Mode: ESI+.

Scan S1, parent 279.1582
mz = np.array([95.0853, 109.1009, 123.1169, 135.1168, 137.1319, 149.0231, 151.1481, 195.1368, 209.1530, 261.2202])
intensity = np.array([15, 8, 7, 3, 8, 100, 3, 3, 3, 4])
assignment = ["C7H11+", "C8H13+", "C9H15+", "", "C10H17+", "C8H5O3+", "", "", "", ""]
Call: C16H23O4+; most likely C16H22O4 as [M+H]+. No structure assigned. Class: Benzene and substituted derivatives. RT 8.5 min.
Chance of each structure for C16H22O4 [M+H]+: Dibutyl phthalate, CCCCOC(=O)c1ccccc1C(=O)OCCCC: 0.30; Diisobutyl phthalate, CC(C)COC(=O)c1ccccc1C(=O)OCC(C)C: 0.07; MEHP, CCCCC(CC)COC(=O)c1ccccc1C(=O)O: 0.05; not listed: 0.58

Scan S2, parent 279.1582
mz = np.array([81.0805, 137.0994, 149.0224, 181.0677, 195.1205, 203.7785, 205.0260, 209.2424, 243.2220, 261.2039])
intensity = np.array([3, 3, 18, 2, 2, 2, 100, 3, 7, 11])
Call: Composition C16H23O4+; not identified further. This scan alone may not settle the call. Much of the strong signal is not assigned to this ion. RT 8.5 min.

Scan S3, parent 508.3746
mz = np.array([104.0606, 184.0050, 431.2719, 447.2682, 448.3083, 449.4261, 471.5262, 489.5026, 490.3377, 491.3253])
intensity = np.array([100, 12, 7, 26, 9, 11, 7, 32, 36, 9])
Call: Ion formula probably C26H55NO6P+. This scan alone may not settle the call. RT 8.5 min.

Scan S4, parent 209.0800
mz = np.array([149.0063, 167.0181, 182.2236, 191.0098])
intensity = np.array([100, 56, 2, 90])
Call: Ion formula probably C11H13O4+. This scan alone may not settle the call. Much of the strong signal is not assigned to this ion. RT 8.5 min.

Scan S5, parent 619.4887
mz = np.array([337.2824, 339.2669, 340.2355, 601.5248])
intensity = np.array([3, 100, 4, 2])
assignment = ["", "C24H35O+", "", ""]
Call: Ion formula probably C36H68NaO6+. This scan alone may not settle the call. RT 8.5 min.

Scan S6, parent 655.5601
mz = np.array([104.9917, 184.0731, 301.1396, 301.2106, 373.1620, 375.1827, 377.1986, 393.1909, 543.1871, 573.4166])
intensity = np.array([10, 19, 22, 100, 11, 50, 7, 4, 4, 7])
assignment = ["", "C9H12O4+•", "", "C15H29N2O4+", "", "", "", "", "", ""]
Call: Ion formula probably C38H75N2O6+. This scan alone may not settle the call. RT 8.7 min.

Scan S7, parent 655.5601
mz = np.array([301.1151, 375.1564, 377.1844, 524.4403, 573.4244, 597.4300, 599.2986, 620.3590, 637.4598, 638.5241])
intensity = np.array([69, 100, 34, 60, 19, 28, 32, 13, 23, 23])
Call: Ion formula probably C38H75N2O6+. This scan alone may not settle the call. RT 8.7 min.

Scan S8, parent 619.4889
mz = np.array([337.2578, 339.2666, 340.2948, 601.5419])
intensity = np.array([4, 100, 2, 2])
assignment = ["C17H37O6+", "", "", ""]
Call: Ion formula probably C36H68NaO6+. This scan alone may not settle the call. RT 8.7 min.

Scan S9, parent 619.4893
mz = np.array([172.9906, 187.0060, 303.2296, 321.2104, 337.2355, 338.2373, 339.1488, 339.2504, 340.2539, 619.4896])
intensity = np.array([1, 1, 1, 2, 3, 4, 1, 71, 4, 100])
assignment = ["", "", "", "", "", "", "", "C18H36NaO4+", "", "C36H68NaO6+ (precursor)"]
Call: Ion formula probably C36H68NaO6+. RT 8.9 min.

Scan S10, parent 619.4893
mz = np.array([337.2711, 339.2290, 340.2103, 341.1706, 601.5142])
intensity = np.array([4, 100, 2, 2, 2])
assignment = ["C19H38NaO3+", "", "", "", ""]
Call: Ion formula probably C36H68NaO6+. This scan alone may not settle the call. RT 8.9 min.

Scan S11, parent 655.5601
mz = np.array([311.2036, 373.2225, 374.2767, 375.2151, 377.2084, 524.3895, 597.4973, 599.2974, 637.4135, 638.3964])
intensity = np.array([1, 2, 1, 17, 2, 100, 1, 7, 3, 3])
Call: Ion formula probably C38H75N2O6+. This scan alone may not settle the call. Much of the strong signal is not assigned to this ion. RT 9.0 min.

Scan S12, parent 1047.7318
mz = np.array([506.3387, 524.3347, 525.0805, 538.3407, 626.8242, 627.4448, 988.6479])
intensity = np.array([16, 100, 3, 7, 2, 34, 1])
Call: Composition C52H109N2O14P2+; not identified further. This scan alone may not settle the call. Much of the strong signal is not assigned to this ion. RT 9.0 min.

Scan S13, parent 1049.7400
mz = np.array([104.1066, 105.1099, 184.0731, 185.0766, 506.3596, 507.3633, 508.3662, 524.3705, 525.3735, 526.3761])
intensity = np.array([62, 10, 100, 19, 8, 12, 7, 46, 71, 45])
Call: Ion formula probably C52H109N2O14P2+. The selected precursor is its M+2 isotope peak. RT 9.1 min.

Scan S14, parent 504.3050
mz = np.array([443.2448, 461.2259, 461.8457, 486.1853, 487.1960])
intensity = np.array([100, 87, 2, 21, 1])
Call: Ion formula probably C23H48NNaO7P+. This scan alone may not settle the call. Much of the strong signal is not assigned to this ion. RT 9.3 min.

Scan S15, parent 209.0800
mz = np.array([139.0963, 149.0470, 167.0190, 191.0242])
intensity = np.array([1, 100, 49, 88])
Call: Ion formula probably C11H13O4+. This scan alone may not settle the call. Much of the strong signal is not assigned to this ion. RT 9.4 min.

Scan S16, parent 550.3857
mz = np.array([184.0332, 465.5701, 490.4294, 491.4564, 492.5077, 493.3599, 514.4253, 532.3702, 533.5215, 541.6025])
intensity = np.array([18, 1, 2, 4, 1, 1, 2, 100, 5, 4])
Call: Composition C28H57NO7P+; not identified further. This scan alone may not settle the call. RT 9.4 min.

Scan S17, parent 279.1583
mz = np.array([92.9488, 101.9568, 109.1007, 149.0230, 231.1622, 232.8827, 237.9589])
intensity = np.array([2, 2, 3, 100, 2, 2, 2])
assignment = ["", "", "", "C8H5O3+", "", "", ""]
Call: [M+H]+ of C16H22O4; a weak lead is Dibutyl phthalate, CCCCOC(=O)c1ccccc1C(=O)OCCCC or something close to it. Class: Benzene and substituted derivatives. RT 9.5 min.
Chance of each structure for C16H22O4 [M+H]+: Dibutyl phthalate, CCCCOC(=O)c1ccccc1C(=O)OCCCC: 0.52; Diisobutyl phthalate, CC(C)COC(=O)c1ccccc1C(=O)OCC(C)C: 0.07; MEHP, CCCCC(CC)COC(=O)c1ccccc1C(=O)O: 0.05; not listed: 0.36

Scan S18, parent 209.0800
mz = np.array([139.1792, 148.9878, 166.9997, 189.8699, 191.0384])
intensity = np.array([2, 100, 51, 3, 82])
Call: Ion formula probably C11H13O4+. Much of the strong signal is not assigned to this ion. RT 9.5 min.

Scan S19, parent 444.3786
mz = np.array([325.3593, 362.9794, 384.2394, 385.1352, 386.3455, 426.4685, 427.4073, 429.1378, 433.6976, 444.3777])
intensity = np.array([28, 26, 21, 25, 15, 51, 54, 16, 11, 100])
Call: Ion formula probably C24H50N3O4+. This scan alone may not settle the call. Much of the strong signal is not assigned to this ion. RT 9.9 min.

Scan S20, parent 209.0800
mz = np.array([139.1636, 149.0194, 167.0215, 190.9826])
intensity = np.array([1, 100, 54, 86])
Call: Ion formula probably C11H13O4+. Much of the strong signal is not assigned to this ion. RT 9.9 min.

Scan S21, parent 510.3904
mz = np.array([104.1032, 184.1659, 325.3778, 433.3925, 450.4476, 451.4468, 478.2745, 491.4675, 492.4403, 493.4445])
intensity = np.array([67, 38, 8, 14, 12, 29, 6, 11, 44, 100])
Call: Ion formula probably C26H57NO6P+. Much of the strong signal is not assigned to this ion. RT 10.0 min.

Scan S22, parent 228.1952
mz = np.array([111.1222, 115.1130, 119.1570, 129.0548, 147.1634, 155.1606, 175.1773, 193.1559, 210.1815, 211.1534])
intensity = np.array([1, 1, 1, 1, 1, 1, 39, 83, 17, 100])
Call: Composition C13H26NO2+; not identified further. This scan alone may not settle the call. Much of the strong signal is not assigned to this ion. RT 10.3 min.

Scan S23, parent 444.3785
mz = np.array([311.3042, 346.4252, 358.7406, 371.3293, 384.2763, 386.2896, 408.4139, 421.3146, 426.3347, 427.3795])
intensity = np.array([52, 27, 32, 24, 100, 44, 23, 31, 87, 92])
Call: Likely siloxane background ion. This scan alone may not settle the call. RT 10.3 min.

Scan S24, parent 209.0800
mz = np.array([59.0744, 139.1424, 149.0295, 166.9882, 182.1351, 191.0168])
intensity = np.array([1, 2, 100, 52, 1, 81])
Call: Ion formula probably C11H13O4+. Much of the strong signal is not assigned to this ion. RT 10.4 min.

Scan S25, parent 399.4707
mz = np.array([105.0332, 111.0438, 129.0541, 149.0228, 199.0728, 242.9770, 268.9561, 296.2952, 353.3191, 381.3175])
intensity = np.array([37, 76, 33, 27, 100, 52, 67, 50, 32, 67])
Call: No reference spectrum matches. No formula scored well. Small ions: 111.0438 C6H7O2+. RT 10.4 min.

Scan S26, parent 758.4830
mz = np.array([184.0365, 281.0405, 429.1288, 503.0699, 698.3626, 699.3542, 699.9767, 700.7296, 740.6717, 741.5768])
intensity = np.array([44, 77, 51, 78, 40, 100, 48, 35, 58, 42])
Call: Ion formula probably C44H64N5O6+. This ion alone may not settle the call. RT 10.5 min.

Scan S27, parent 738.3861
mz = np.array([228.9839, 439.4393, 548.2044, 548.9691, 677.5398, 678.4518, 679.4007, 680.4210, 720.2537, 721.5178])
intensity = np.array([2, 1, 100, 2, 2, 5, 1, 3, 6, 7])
assignment = ["", "", "C32H33KN2O4+•", "", "", "", "", "", "", ""]
Call: Tentatively Antioxidant TH-1790, Cc1cc(C(C)(C)C)c(O)c(C)c1Cn1c(=O)n(Cc2c(C)cc(C(C)(C)C)c(O)c2C)c(=O)n(Cc2c(C)cc(C(C)(C)C)c(O)c2C)c1=O (C42H57N3O6, [M+K]+). This ion alone may not settle the call. RT 10.5 min.

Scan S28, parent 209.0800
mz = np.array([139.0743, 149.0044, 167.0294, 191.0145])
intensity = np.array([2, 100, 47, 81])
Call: Ion formula probably C11H13O4+. This scan alone may not settle the call. Much of the strong signal is not assigned to this ion. RT 10.8 min.

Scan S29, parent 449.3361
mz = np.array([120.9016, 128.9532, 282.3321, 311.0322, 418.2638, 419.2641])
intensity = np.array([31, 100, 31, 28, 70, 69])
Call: Ion formula probably C26H45N2O4+. This scan alone may not settle the call. RT 10.9 min.

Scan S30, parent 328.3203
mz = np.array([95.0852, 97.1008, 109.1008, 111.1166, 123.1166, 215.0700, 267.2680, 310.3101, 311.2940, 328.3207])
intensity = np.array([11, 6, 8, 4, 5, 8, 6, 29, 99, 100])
assignment = ["C7H11+", "C7H13+", "C8H13+", "C8H15+", "C9H15+", "", "C18H35O+", "C20H40NO+", "C20H39O2+", "C20H42NO2+ (precursor)"]
Call: [M+H]+ of C20H41NO2; probably NAE 18:0, CCCCCCCCCCCCCCCCCC(=O)NCCO or a near isomer. Class: Organonitrogen compounds. RT 10.9 min.
Chance of each structure for C20H41NO2 [M+H]+: NAE 18:0, CCCCCCCCCCCCCCCCCC(=O)NCCO: 0.70; not listed: 0.30

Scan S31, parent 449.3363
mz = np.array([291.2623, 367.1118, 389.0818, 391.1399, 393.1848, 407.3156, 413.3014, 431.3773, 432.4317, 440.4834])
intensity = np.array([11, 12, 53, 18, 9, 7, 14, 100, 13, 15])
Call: Ion formula probably C26H45N2O4+. This scan alone may not settle the call. Much of the strong signal is not assigned to this ion. RT 11.1 min.

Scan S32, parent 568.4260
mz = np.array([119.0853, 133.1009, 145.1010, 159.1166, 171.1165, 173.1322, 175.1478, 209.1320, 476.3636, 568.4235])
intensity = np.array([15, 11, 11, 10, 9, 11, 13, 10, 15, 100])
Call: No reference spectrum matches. Formula candidates: C36H59NO2P+ (score 0.32, explains 100%). Small ions: 173.1322 C13H17+, 171.1165 C13H15+, 159.1166 C12H15+, 145.1010 C11H13+, 133.1009 C10H13+, 119.0853 C9H11+. RT 11.1 min.

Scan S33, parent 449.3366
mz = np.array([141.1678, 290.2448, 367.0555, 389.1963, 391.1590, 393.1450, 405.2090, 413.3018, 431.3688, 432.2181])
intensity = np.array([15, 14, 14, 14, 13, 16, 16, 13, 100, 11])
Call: Ion formula probably C26H45N2O4+. This scan alone may not settle the call. Much of the strong signal is not assigned to this ion. RT 11.2 min.

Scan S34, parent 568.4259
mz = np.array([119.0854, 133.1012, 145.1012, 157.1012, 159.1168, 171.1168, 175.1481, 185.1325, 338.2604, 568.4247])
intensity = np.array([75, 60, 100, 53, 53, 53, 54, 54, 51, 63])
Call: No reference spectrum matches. Formula candidates: C36H59NO2P+ (score 0.14, explains 100%). Small ions: 171.1168 C13H15+, 159.1168 C12H15+, 157.1012 C12H13+, 145.1012 C11H13+, 133.1012 C10H13+, 119.0854 C9H11+. RT 11.2 min.

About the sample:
Source: Homo sapiens
MS platform: LTQ Velos ETD
Study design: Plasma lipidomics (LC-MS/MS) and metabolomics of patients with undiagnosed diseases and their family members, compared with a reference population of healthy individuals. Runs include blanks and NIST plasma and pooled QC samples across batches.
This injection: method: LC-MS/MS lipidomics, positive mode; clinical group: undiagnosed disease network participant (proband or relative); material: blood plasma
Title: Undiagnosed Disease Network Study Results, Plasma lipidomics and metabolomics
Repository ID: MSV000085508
